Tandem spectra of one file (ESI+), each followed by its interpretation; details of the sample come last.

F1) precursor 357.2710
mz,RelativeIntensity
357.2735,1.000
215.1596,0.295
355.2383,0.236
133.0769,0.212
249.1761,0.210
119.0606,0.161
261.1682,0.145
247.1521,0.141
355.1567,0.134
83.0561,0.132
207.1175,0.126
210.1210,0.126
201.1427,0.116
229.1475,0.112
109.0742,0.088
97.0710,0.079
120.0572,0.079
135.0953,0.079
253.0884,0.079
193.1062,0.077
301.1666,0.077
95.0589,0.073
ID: By mass alone: 119.0606 C7H7N2+. No confident formula. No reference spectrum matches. RT 598 s.

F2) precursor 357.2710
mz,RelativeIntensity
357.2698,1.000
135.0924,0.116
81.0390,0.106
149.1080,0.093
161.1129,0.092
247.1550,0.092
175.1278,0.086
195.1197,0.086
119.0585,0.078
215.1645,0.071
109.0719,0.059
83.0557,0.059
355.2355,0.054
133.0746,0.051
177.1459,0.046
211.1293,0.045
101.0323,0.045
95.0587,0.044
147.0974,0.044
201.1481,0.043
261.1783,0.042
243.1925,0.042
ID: No confident formula. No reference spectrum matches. RT 599 s.

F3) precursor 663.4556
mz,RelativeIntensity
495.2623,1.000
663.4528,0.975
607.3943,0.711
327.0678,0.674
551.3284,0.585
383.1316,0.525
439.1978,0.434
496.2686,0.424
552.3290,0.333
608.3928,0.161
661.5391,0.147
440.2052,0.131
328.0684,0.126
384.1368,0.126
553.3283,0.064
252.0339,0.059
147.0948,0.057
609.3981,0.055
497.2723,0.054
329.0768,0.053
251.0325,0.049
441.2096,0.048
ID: Likely Tris(2,4-di-tert-butylphenyl)phosphate, CC(C)(C)c1ccc(OP(=O)(Oc2ccc(C(C)(C)C)cc2C(C)(C)C)Oc2ccc(C(C)(C)C)cc2C(C)(C)C)c(C(C)(C)C)c1 (C42H63O4P, [M+H]+). RT 600 s.

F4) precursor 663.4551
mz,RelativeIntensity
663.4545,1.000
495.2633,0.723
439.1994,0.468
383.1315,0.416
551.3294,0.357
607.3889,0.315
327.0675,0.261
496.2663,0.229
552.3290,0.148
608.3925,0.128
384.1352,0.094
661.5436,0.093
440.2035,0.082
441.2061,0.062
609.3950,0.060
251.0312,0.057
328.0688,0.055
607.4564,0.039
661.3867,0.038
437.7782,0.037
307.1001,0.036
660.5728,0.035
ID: Likely formula C42H63O4P ([M+H]+, ion C42H64O4P+). RT 602 s.

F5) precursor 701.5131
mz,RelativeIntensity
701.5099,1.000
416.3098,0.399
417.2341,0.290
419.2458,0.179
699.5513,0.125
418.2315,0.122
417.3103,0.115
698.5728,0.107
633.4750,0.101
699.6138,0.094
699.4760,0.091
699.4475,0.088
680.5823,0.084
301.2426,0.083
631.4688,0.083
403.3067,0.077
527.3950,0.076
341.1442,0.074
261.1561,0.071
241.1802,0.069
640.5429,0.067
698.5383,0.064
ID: No confident formula. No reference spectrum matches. RT 614 s.

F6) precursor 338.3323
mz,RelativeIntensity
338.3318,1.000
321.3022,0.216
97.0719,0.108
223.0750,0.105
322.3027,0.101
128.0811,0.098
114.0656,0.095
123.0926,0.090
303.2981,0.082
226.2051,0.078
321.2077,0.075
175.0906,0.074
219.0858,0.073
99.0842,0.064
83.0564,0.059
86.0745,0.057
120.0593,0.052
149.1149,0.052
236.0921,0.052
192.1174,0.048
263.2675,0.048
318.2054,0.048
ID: By mass alone: 128.0811 C5H10N3O+, 114.0656 C4H8N3O+. No confident formula. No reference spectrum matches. RT 614 s.

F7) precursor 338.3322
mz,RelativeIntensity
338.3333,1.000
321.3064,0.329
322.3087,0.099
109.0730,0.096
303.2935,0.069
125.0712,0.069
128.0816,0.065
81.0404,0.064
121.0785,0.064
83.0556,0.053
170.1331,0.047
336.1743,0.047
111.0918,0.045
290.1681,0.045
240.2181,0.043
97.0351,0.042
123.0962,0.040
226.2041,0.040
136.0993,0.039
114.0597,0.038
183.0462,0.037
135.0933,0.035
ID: Losses from the precursor: H2O + NH3 to 303.2935. By mass alone: 128.0816 C5H10N3O+, 125.0712 C6H9N2O+, 111.0918 C6H11N2+. No confident formula. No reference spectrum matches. RT 615 s.

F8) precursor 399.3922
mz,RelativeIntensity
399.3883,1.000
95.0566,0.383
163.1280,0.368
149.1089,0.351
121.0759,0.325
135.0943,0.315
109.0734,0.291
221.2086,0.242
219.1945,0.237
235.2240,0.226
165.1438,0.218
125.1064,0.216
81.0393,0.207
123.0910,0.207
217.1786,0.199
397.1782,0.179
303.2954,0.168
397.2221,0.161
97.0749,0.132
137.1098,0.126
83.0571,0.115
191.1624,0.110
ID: By mass alone: 123.0910 C7H11N2+, 121.0759 C7H9N2+. No confident formula. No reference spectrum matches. RT 615 s.

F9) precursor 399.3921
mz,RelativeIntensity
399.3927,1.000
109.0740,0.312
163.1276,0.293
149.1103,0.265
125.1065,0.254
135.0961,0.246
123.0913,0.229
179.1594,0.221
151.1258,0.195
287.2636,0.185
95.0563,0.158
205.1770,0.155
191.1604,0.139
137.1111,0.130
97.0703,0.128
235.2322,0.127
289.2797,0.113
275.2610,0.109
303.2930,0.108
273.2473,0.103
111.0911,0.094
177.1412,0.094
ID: By mass alone: 125.1065 C7H13N2+, 123.0913 C7H11N2+, 111.0911 C6H11N2+. No confident formula. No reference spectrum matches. RT 616 s.

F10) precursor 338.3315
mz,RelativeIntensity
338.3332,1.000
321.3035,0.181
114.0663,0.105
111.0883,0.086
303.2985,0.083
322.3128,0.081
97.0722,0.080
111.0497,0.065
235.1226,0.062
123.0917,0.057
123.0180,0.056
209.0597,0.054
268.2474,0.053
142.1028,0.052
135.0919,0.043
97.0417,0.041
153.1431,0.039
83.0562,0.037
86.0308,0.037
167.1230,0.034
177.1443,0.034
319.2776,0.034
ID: Losses from the precursor: NH3 to 321.3035. By mass alone: 135.0919 C8H11N2+, 123.0917 C7H11N2+, 123.0180 C5H3N2O2+. No confident formula. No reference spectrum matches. RT 616 s.

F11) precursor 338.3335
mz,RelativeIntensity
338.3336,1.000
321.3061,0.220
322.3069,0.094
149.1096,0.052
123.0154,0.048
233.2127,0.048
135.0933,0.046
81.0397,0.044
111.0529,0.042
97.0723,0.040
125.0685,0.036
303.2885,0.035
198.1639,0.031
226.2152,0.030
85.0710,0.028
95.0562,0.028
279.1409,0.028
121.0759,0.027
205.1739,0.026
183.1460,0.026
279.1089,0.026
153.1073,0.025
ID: Losses from the precursor: NH3 to 321.3061. By mass alone: 121.0759 C7H9N2+. No confident formula. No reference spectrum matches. RT 616 s.

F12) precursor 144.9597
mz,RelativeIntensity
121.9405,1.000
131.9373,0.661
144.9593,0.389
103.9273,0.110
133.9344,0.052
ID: Likely inorganic or metal-containing ion. (p = 0.80). RT 619 s.

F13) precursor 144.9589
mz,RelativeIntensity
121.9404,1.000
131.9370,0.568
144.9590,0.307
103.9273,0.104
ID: Likely inorganic or metal-containing ion. (p = 0.80). RT 620 s.

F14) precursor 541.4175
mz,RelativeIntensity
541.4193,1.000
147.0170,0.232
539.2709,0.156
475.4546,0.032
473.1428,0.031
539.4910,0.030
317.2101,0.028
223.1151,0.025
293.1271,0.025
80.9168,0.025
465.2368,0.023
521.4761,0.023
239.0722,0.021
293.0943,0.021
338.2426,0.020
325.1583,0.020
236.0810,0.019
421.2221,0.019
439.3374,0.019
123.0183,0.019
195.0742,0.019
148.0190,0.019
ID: By mass alone: 123.0183 C5H3N2O2+. No confident formula. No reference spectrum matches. RT 629 s.

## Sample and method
Source: Homo sapiens
MS platform: maXis
Treatment: storage in 95% ethanol
Material: feces on swab
Data set: 20200205 FecalKit LCMS Evaluation
